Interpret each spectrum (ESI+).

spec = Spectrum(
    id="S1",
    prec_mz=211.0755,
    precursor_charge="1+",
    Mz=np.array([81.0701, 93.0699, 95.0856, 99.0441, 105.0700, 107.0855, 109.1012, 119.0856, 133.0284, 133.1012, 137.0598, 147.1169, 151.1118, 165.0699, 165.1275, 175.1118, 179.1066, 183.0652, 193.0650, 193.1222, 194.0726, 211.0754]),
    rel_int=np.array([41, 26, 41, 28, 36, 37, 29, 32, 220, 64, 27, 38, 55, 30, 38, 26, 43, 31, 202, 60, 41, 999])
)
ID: Composition C14H11O2+; not identified further. tR 435 s.

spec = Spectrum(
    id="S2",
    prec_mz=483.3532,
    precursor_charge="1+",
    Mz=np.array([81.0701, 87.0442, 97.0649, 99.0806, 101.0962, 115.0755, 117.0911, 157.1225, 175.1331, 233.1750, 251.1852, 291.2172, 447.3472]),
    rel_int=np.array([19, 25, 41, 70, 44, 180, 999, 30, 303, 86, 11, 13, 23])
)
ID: Tentatively PPG (8), CC(O)COC(C)COC(C)COC(C)COC(C)COC(C)COC(C)COC(C)CO (C24H50O9, [M+H]+). tR 467 s.
Structure candidates for C24H50O9 [M+H]+, most likely first: 63% PPG (8), CC(O)COC(C)COC(C)COC(C)COC(C)COC(C)COC(C)COC(C)CO; 6% CC(O)COC(C)COC(C)COC(C)COCC(C)OCC(C)OCC(C)OCC(C)O; 6% OCCCOCCCOCCCOCCCOCCCOCCCOCCCOCCCO; 25% not listed
Assigned peaks: 97.0649: C6H9O+; 99.0806: C6H11O+; 101.0962: C6H13O+; 115.0755: C6H11O2+; 117.0911: C6H13O2+; 175.1331: C9H19O3+; 233.1750: C12H25O4+

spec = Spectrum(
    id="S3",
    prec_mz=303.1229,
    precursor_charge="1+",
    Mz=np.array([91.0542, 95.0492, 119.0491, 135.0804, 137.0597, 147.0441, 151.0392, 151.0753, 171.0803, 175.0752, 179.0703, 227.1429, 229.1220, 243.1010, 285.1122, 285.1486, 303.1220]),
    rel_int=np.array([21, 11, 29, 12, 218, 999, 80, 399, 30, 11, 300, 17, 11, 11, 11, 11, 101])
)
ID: [M+H]+ of C17H18O5; a weak lead is 1,2-bis(4-hydroxy-3-methoxyphenyl)propan-1-one, COc1cc(C(=O)C(C)c2ccc(O)c(OC)c2)ccc1O or something close to it. tR 430 s.
Structure candidates for C17H18O5 [M+H]+, most likely first: 35% 1,2-bis(4-hydroxy-3-methoxyphenyl)propan-1-one, COc1cc(C(=O)C(C)c2ccc(O)c(OC)c2)ccc1O; 5% 2-methoxy-5-[1-(6-methoxy-1,3-benzodioxol-5-yl)ethyl]phenol, COc1ccc(C(C)c2cc3c(cc2OC)OCO3)cc1O; 60% not listed
Assigned peaks: 137.0597: C8H9O2+; 147.0441: C9H7O2+; 151.0392: C8H7O3+; 151.0753: C9H11O2+; 179.0703: C10H11O3+; 303.1220: precursor

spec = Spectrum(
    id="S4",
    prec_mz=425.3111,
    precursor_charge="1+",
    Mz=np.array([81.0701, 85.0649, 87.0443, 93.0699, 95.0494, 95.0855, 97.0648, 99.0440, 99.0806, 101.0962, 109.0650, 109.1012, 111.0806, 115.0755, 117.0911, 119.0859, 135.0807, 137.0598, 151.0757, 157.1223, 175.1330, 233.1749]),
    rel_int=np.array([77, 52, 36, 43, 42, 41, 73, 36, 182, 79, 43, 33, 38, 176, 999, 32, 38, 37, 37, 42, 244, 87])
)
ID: [M+H]+ of C21H44O8; probably PPG (7), CC(O)COC(C)COC(C)COC(C)COC(C)COC(C)COC(C)CO or a near isomer. tR 431 s.
Structure candidates for C21H44O8 [M+H]+, most likely first: 30% PPG (7), CC(O)COC(C)COC(C)COC(C)COC(C)COC(C)COC(C)CO; 5% CC(O)COCC(C)OCC(C)OCC(C)OCC(C)OCC(C)OCC(C)O; 4% OCCCOCCCOCCCOCCCOCCCOCCCOCCCO; 61% not listed
Assigned peaks: 81.0701: C6H9+; 85.0649: C5H9O+; 93.0699: C7H9+; 95.0494: C6H7O+; 95.0855: C7H11+; 97.0648: C6H9O+; 99.0806: C6H11O+; 101.0962: C6H13O+; 109.0650: C7H9O+; 115.0755: C6H11O2+; 117.0911: C6H13O2+; 157.1223: C9H17O2+; 175.1330: C9H19O3+; 233.1749: C12H25O4+

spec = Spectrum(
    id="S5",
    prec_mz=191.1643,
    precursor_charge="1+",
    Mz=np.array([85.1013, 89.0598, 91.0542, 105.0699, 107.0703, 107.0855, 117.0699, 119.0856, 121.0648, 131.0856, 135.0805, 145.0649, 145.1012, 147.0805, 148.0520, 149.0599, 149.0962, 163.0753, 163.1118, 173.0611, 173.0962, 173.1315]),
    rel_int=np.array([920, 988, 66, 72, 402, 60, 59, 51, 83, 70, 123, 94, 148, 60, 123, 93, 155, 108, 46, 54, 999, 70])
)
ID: Likely formula C10H22O3 ([M+H]+, ion C10H23O3+). tR 446 s.
Structure candidates for C10H22O3 [M+H]+, most likely first: 28% 2-[2-(Hexyloxy)ethoxy]ethanol, CCCCCCOCCOCCO; 4% 2-[2-(3-methylpentoxy)ethoxy]ethanol, CCC(C)CCOCCOCCO; 68% not listed
Assigned peaks: 85.1013: C6H13+; 89.0598: C4H9O2+; 107.0703: C4H11O3+; 107.0855: C8H11+

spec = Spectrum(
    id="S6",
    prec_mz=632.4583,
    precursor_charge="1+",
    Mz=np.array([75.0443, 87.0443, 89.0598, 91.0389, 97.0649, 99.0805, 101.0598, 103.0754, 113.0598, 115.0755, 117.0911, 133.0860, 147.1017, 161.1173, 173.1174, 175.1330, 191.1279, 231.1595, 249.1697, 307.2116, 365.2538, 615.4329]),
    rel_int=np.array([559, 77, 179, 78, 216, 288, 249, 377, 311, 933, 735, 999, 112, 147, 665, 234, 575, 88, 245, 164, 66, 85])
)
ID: [M+NH4]+ of C30H62O12; a weak lead is CC(O)COC(C)COC(C)COC(COCC(C)OCC(C)OC(C)CO)COCC(C)OCC(C)OC(C)CO or something close to it. tR 459 s.
Assigned peaks: 75.0443: C3H7O2+; 87.0443: C4H7O2+; 89.0598: C4H9O2+; 91.0389: C3H7O3+; 97.0649: C6H9O+; 99.0805: C6H11O+; 101.0598: C5H9O2+; 103.0754: C5H11O2+; 113.0598: C6H9O2+; 115.0755: C6H11O2+; 117.0911: C6H13O2+; 133.0860: C6H13O3+; 147.1017: C7H15O3+; 161.1173: C8H17O3+; 173.1174: C9H17O3+; 175.1330: C9H19O3+; 191.1279: C9H19O4+; 231.1595: C12H23O4+; 249.1697: C12H25O5+; 307.2116: C15H31O6+; 615.4329: C30H63O12+

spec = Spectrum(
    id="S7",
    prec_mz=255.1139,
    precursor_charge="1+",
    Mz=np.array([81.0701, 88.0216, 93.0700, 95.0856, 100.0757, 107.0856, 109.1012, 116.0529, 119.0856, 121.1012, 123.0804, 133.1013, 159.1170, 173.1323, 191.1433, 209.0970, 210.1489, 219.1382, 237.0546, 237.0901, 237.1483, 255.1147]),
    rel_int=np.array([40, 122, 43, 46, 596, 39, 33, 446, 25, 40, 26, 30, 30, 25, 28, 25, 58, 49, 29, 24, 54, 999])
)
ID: Fragments with one fitting formula: 121.1012 C9H13+, 109.1012 C8H13+, 107.0856 C8H11+, 100.0757 C5H10NO+, 95.0856 C7H11+, 93.0700 C7H9+, 81.0701 C6H9+. Formula: undetermined. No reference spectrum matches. tR 435 s.

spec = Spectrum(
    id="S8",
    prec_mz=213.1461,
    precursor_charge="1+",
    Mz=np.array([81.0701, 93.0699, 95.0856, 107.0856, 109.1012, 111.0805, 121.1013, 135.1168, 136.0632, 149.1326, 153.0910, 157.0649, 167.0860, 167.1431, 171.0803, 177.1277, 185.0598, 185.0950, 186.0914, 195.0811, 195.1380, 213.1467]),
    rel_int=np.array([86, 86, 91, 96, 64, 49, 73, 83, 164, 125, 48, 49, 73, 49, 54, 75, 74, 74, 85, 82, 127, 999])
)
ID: Composition C10H22NaO3+; not identified further. This ion alone may not settle the call. tR 446 s.

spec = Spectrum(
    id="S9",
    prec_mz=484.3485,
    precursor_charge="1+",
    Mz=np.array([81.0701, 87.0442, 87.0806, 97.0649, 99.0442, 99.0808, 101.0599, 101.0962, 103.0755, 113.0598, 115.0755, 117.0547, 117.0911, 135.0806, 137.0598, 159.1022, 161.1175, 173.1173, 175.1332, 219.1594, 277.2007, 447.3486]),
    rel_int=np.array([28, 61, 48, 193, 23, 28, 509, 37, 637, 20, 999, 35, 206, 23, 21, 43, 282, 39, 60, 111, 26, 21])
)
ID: Likely formula C23H46O9 ([M+NH4]+, ion C23H50NO9+). tR 437 s.
Assigned peaks: 87.0442: C4H7O2+; 87.0806: C5H11O+; 97.0649: C6H9O+; 101.0599: C5H9O2+; 103.0755: C5H11O2+; 115.0755: C6H11O2+; 117.0911: C6H13O2+; 159.1022: C8H15O3+; 161.1175: C8H17O3+; 175.1332: C9H19O3+; 219.1594: C11H23O4+

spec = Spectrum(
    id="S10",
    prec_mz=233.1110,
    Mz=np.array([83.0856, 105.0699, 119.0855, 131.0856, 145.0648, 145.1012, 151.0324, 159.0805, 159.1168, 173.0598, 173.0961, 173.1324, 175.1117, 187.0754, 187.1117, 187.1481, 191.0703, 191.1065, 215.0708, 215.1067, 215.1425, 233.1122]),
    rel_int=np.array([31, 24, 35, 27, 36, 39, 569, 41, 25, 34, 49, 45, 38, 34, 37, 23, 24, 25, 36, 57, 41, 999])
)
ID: [M+H]+ of C13H16N2S; a weak lead is N-Cyclohexyl-1,3-benzothiazol-2-amine, c1ccc2sc(NC3CCCCC3)nc2c1 or something close to it. This scan alone may not settle the call. tR 430 s.
Assigned peaks: 83.0856: C6H11+; 105.0699: C8H9+; 119.0855: C9H11+; 131.0856: C10H11+; 145.1012: C11H13+; 151.0324: C7H7N2S+; 159.1168: C12H15+; 173.1324: C13H17+; 233.1122: precursor

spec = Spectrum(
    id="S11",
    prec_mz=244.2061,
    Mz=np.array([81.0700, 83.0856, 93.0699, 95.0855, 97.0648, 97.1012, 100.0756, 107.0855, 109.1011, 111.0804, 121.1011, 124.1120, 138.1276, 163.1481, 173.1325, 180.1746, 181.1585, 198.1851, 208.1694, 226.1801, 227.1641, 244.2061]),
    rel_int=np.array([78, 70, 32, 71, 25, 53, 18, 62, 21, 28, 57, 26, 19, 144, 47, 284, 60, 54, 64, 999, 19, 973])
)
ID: Fragments with one fitting formula: 163.1481 C12H19+, 121.1011 C9H13+, 107.0855 C8H11+, 97.1012 C7H13+, 95.0855 C7H11+, 83.0856 C6H11+, 81.0700 C6H9+. Formula: undetermined. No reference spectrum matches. tR 445 s.

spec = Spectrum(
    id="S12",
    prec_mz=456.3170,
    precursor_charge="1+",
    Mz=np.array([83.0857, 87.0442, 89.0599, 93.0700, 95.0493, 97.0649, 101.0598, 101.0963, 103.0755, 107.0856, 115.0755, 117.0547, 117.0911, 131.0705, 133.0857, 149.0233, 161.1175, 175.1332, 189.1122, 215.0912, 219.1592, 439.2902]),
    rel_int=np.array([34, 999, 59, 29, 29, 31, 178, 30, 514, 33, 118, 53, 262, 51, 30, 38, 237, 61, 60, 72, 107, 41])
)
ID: Likely formula C21H42O9 ([M+NH4]+, ion C21H46NO9+). This scan alone may not settle the call. tR 463 s.
Assigned peaks: 87.0442: C4H7O2+; 89.0599: C4H9O2+; 101.0598: C5H9O2+; 103.0755: C5H11O2+; 115.0755: C6H11O2+; 117.0547: C5H9O3+; 117.0911: C6H13O2+; 131.0705: C6H11O3+; 161.1175: C8H17O3+; 175.1332: C9H19O3+; 189.1122: C9H17O4+; 215.0912: C10H15O5+; 219.1592: C11H23O4+; 439.2902: C21H43O9+

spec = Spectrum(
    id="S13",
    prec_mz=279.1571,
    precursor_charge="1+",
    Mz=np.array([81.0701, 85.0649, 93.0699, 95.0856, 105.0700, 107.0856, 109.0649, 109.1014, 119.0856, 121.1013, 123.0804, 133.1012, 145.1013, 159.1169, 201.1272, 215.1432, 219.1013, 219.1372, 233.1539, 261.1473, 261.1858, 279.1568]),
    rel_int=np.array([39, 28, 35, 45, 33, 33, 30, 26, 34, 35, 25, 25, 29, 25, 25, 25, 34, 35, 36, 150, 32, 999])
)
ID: Tentative composition C14H24NaO4+. tR 442 s.
Assigned peaks: 81.0701: C6H9+; 85.0649: C5H9O+; 93.0699: C7H9+; 95.0856: C7H11+; 105.0700: C8H9+; 107.0856: C8H11+; 109.0649: C7H9O+; 109.1014: C8H13+; 119.0856: C9H11+; 121.1013: C9H13+; 123.0804: C8H11O+; 133.1012: C10H13+; 145.1013: C11H13+; 159.1169: C12H15+; 201.1272: C14H17O+; 219.1372: C14H19O2+; 261.1473: C14H22NaO3+; 279.1568: precursor

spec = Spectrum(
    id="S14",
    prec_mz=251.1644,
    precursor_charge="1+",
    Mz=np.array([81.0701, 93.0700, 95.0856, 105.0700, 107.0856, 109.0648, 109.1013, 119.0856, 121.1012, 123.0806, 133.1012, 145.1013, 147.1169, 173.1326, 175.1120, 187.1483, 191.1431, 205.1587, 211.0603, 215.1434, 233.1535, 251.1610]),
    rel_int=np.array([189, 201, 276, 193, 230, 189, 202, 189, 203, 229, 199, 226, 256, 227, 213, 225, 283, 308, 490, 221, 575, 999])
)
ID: Neutral losses: H2O to 233.1535, CH2O2 to 205.1587, C2H4O2 to 191.1431, CH2O2 + H2O to 187.1483. Fragments with one fitting formula: 173.1326 C13H17+, 147.1169 C11H15+, 145.1013 C11H13+, 133.1012 C10H13+, 123.0806 C8H11O+, 121.1012 C9H13+, 119.0856 C9H11+, 109.1013 C8H13+, 109.0648 C7H9O+, 107.0856 C8H11+, 105.0700 C8H9+, 95.0856 C7H11+, 93.0700 C7H9+, 81.0701 C6H9+. Formula: undetermined. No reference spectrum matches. tR 465 s.

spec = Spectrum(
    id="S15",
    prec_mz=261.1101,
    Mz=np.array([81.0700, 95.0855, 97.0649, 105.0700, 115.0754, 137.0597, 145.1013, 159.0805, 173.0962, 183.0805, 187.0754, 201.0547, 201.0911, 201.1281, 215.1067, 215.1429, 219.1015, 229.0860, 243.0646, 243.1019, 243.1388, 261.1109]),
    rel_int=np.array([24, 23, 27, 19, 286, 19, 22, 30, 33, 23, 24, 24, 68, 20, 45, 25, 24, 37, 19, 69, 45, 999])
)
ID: Likely formula C13H18O4 ([M+Na]+, ion C13H18NaO4+). This scan alone may not settle the call. tR 452 s.
Assigned peaks: 81.0700: C6H9+; 95.0855: C7H11+; 97.0649: C6H9O+; 105.0700: C8H9+; 115.0754: C6H11O2+; 137.0597: C8H9O2+; 145.1013: C11H13+; 159.0805: C11H11O+; 173.0962: C12H13O+; 183.0805: C13H11O+; 187.0754: C12H11O2+; 201.0911: C13H13O2+; 219.1015: C13H15O3+; 261.1109: precursor

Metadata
Source given for the study: environmental samples
MS platform: Q Exactive
Material: aerosol filter extract
Data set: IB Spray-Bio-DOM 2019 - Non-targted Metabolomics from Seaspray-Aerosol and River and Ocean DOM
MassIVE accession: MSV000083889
